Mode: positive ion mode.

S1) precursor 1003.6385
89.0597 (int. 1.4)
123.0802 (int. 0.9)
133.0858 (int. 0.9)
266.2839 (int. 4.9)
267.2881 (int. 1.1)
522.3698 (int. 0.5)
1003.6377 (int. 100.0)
Small ions: 133.0858 C6H13O3+, 123.0802 C8H11O+, 89.0597 C4H9O2+. Often a marker: 133.0858 (polyethylene glycol unit), 89.0597 (polyethylene glycol unit); isomers are possible. Formula: undetermined. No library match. Eluted at 7.2 min.

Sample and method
MS platform: LTQ Orbitrap Elite
Study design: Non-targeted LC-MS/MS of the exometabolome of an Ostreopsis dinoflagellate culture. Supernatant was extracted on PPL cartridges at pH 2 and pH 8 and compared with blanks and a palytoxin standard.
Sample: method: HCD 25 fragmentation; run type: blank
Title: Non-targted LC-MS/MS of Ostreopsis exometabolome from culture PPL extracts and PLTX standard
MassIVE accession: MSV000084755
